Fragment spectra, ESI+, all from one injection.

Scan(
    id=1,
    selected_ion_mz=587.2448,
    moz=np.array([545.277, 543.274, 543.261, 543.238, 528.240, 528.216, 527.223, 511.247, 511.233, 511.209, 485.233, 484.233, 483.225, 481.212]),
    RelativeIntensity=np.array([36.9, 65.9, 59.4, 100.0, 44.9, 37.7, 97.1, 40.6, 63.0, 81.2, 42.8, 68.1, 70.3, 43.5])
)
Losses from the precursor: C2H4O2 to 527.223. Formula: undetermined. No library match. Retention 671 s.

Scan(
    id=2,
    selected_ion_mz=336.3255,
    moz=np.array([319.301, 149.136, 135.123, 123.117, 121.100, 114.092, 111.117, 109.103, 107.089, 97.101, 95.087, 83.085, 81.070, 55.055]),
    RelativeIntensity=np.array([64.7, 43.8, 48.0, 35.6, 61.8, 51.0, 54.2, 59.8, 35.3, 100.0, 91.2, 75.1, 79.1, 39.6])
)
Tentatively the lipid FA 22:2 amide (C22H41NO, [M+H]+). Estimated probability 0.84. Retention 672 s.
Assigned peaks: 319.301 C22H39O+; 123.117 C9H15+; 121.100 C9H13+; 114.092 C6H12NO+; 111.117 C8H15+; 97.101 C7H13+; 83.085 C6H11+; 81.070 C6H9+; 55.055 C4H7+

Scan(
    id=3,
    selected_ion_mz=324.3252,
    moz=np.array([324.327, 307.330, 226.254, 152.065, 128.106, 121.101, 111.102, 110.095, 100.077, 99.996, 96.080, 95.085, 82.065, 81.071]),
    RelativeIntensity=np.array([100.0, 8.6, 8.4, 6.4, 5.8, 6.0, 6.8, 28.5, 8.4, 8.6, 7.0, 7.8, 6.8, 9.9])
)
Tentative composition C21H42NO+. Retention 676 s.

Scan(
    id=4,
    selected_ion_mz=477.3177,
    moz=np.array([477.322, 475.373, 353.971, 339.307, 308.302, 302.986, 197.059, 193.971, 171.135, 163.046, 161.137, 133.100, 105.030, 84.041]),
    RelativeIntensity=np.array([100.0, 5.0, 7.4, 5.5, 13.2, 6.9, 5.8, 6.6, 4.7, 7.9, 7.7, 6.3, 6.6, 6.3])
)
Small ions: 133.100 C10H13+. Formula: undetermined. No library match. Retention 678 s.

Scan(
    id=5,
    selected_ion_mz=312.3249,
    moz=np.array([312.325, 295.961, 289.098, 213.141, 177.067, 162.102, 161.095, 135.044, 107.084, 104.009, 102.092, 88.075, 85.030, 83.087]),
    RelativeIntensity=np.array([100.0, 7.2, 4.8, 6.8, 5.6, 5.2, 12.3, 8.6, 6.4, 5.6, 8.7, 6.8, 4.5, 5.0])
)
Composition C20H42NO+; not identified further. This scan alone may not settle the call. Retention 686 s.

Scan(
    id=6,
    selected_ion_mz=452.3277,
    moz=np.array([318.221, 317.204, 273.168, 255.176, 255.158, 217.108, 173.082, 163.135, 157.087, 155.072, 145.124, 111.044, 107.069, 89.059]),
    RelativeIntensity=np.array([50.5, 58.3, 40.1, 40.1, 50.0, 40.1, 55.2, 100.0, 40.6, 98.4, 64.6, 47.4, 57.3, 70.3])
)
Small ions: 157.087 C8H13O3+. Formula: undetermined. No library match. Retention 696 s.

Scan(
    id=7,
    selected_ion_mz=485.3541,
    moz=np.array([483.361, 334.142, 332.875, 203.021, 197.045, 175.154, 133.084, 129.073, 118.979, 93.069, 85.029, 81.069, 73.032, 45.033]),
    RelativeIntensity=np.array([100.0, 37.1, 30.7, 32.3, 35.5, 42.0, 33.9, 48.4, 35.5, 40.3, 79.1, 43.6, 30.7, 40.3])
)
Small ions: 93.069 C7H9+, 85.029 C4H5O2+, 45.033 C2H5O+. Formula: undetermined. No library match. Retention 698 s.

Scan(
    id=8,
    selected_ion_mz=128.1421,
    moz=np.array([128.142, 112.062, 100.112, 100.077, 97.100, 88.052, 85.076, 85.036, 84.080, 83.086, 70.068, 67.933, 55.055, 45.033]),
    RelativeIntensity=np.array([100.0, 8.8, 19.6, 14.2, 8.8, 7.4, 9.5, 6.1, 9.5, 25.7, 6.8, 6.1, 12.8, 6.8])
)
Losses from the precursor: C2H4 to 100.112, CH5N to 97.100. Small ions: 100.112 C6H14N+, 84.080 C5H10N+. Possible markers: 84.080 (lysine or pipecolate immonium). Formula: undetermined. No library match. Retention 702 s.

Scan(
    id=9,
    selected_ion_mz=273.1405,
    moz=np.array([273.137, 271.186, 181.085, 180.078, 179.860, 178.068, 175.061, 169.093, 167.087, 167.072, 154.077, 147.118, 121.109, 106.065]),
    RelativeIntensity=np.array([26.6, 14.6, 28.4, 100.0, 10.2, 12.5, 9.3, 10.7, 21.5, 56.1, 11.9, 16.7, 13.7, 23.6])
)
Small ions: 106.065 C7H8N+. Formula: undetermined. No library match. Retention 703 s.

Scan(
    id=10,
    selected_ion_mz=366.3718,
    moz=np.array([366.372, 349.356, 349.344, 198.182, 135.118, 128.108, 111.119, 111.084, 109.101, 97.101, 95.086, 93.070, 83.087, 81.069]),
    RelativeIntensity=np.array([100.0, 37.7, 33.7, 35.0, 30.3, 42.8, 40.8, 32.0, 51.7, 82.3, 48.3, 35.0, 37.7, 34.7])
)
Tentatively the lipid FA 24:1 amide (C24H47NO, [M+H]+). Retention 711 s.

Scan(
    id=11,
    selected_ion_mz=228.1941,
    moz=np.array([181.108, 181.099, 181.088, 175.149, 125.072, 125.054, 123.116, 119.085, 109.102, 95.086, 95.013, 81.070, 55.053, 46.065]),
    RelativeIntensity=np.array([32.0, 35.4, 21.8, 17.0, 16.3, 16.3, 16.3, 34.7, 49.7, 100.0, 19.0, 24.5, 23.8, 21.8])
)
Tentative composition C13H26NO2+. Estimated probability 0.59. Retention 713 s.
Assigned peaks: 175.149 C13H19+; 123.116 C9H15+; 119.085 C9H11+; 109.102 C8H13+; 95.086 C7H11+; 81.070 C6H9+; 55.053 C4H7+; 46.065 C2H8N+

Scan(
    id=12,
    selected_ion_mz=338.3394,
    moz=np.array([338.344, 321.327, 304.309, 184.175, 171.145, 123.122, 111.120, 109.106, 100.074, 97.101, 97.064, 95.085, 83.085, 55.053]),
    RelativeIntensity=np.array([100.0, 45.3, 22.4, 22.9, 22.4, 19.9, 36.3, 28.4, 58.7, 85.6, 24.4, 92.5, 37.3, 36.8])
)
Tentative composition C22H44NO+. Retention 724 s.

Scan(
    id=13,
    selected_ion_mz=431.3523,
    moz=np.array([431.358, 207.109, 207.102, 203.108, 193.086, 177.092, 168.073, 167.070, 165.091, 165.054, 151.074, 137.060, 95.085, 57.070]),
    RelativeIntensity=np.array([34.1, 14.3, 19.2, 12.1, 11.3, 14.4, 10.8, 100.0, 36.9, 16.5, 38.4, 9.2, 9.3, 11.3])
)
Tentative composition C28H47O3+. This scan alone may not settle the call. Estimated probability 0.68. Retention 730 s.
Assigned peaks: 207.102 C12H15O3+; 203.108 C13H15O2+; 193.086 C11H13O3+; 177.092 C11H13O2+; 167.070 C9H11O3+; 165.091 C10H13O2+; 165.054 C9H9O3+; 137.060 C8H9O2+; 95.085 C7H11+; 57.070 C4H9+
Ranked candidates for C28H46O3 [M+H]+: 7% CC1=C(C)C2=C(CCC(C)(CCCC(C)CCCC(C)CCCC(C)C)O2)C(=O)C1=O; 4% CC(=CCC1=C(O)C(C)=C(C)C(=O)C1=O)CCCC(C)CCCC(C)CCCC(C)C; 3% Cc1c(O)cc2c(c1C)OC(C)(CCCC(C)CCCC(C)CCCC(C)C)CC2=O; 86% not listed

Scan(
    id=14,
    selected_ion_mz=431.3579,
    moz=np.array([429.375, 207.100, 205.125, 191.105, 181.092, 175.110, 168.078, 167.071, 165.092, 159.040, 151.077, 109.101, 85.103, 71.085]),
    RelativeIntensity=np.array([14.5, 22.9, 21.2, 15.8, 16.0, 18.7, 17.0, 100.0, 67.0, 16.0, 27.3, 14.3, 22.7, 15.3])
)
Small ions: 165.092 C10H13O2+, 109.101 C8H13+, 71.085 C5H11+. Formula: undetermined. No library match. Retention 732 s.

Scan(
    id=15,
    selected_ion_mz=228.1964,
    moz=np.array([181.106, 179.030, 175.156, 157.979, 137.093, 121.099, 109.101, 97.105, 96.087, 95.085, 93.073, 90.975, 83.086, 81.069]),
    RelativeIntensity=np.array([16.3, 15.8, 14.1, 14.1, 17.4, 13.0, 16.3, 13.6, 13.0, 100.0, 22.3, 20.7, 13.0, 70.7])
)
Composition C13H26NO2+; not identified further. This scan alone may not settle the call. Retention 743 s.

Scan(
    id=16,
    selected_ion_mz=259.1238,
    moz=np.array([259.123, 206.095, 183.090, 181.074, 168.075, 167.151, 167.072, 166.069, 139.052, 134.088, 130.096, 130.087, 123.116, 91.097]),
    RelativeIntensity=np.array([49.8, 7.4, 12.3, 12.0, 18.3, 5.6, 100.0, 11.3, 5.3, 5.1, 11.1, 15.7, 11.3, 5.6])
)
Small ions: 130.087 C6H12NO2+. Formula: undetermined. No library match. Retention 758 s.

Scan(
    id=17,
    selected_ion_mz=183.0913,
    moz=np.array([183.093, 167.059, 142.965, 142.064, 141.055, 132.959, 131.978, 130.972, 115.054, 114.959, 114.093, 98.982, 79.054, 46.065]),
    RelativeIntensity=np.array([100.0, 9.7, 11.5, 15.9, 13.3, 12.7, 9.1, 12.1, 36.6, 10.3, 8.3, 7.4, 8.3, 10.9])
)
Small ions: 115.054 C9H7+, 79.054 C6H7+, 46.065 C2H8N+. Formula: undetermined. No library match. Retention 763 s.

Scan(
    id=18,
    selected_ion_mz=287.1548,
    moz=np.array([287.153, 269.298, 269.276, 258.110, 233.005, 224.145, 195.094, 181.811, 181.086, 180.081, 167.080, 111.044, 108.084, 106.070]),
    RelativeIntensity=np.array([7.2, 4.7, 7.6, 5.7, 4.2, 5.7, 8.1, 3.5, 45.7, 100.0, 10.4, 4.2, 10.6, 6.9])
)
Ion C20H19N2+, likely [M+H]+ of C20H18N2; structure open. This scan alone may not settle the call. Estimated probability 0.74. Retention 774 s.
Assigned peaks: 287.153 C20H19N2+ (precursor); 180.081 C13H10N+

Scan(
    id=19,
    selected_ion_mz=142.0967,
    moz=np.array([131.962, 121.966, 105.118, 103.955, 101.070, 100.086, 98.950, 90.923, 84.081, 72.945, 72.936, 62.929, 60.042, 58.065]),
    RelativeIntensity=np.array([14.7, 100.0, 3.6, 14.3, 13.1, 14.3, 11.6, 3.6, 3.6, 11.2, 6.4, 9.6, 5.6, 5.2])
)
Losses from the precursor: C2H2O to 100.086. Small ions: 100.086 C4H10N3+, 58.065 C3H8N+. Formula: undetermined. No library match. Retention 781 s.

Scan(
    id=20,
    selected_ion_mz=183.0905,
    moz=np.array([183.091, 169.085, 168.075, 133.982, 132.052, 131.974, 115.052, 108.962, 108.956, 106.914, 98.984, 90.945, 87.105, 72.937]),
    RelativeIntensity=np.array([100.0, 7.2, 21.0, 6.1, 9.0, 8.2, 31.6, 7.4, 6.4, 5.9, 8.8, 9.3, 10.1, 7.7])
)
Composition C12H11N2+; not identified further. This scan alone may not settle the call. Retention 783 s.

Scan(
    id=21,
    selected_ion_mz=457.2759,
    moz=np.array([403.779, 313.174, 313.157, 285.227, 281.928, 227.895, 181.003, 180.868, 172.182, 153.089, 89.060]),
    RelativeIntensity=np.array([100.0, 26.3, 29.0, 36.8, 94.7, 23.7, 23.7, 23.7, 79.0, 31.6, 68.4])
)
Small ions: 172.182 C9H22N3+, 89.060 C4H9O2+. Possible markers: 89.060 (polyethylene glycol unit). Formula: undetermined. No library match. Retention 790 s.

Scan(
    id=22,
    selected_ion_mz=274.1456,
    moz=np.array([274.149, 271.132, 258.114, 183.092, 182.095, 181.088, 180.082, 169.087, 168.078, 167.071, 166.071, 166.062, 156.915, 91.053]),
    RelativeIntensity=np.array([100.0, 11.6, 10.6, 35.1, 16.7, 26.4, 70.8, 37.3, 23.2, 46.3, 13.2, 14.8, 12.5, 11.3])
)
Formula: undetermined. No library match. Retention 792 s.

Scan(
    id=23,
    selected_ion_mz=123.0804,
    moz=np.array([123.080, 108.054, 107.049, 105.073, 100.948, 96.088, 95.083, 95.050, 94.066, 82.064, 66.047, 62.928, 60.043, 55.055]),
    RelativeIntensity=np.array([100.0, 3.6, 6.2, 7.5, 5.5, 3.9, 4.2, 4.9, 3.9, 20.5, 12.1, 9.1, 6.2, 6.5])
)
Ion C8H11O+, likely [M+H]+ of C8H10O; structure open. Retention 804 s.

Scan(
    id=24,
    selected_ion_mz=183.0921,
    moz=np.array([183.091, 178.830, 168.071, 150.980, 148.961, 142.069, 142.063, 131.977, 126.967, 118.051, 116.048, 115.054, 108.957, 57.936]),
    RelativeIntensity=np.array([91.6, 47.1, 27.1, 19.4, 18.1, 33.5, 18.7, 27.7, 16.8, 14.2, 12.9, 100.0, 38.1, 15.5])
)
Tentative composition C12H11N2+. Some main peaks are unassigned, so the spectrum may be mixed. Retention 816 s.

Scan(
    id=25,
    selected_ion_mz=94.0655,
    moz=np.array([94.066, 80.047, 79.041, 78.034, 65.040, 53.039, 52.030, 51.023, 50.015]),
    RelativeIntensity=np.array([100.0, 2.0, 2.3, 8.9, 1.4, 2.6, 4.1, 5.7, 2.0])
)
Ion C6H8N+, likely [M+H]+ of C6H7N; structure open. Estimated probability 0.79. Retention 823 s.
Assigned peaks: 94.066 C6H8N+ (precursor); 78.034 C5H4N+; 53.039 C4H5+; 51.023 C4H3+; 50.015 C4H2+•
Ranked candidates: 22% 2-Methylpyridine, Cc1ccccn1 as [M+H]+; 22% 4-Methylpyridine, Cc1ccncc1 as [M+H]+; 9% N-Methylpyridinium, C[n+]1ccccc1 as [M]+; 8% 3-Methylpyridine, Cc1cccnc1 as [M+H]+; 39% not listed

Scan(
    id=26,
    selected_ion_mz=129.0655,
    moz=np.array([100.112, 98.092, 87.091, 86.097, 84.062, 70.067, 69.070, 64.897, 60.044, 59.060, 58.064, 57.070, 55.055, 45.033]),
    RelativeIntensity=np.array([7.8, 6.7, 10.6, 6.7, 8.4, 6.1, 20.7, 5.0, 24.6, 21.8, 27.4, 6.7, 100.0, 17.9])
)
Ion C5H9N2O2+, likely [M+H]+ of C5H8N2O2; structure open. Estimated probability 0.71. Retention 827 s.
Assigned peaks: 60.044 C2H6NO+; 59.060 C2H7N2+; 58.064 C3H8N+; 57.070 C4H9+; 55.055 C4H7+; 45.033 C2H5O+

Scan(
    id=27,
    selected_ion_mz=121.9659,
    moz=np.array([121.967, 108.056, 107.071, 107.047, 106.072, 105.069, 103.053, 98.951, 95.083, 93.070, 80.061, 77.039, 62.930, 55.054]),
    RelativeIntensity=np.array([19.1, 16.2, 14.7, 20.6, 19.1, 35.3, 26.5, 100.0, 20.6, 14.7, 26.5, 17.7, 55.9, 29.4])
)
Formula: undetermined. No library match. Retention 840 s.

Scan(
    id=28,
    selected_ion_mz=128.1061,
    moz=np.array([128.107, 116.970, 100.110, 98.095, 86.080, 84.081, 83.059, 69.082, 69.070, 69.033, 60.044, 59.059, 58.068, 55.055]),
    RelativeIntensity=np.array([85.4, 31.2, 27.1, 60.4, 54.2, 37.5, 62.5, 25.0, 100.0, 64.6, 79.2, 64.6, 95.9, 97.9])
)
Composition C7H14NO+; not identified further. This scan alone may not settle the call. Retention 856 s.

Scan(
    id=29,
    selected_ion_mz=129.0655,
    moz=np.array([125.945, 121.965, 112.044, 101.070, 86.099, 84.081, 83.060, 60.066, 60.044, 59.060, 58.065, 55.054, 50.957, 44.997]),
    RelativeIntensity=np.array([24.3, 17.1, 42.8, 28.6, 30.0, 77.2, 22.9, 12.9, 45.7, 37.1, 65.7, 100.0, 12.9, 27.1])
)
Ion C5H9N2O2+, likely [M+H]+ of C5H8N2O2; structure open. Estimated probability 0.85. Retention 856 s.
Assigned peaks: 101.070 C4H9N2O+; 83.060 C4H7N2+; 60.044 C2H6NO+; 59.060 C2H7N2+; 58.065 C3H8N+; 55.054 C4H7+; 44.997 CHO2+

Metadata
Organism: Dictyotales
Acquired on: UHPLC-ESI-MS qTof
Preparation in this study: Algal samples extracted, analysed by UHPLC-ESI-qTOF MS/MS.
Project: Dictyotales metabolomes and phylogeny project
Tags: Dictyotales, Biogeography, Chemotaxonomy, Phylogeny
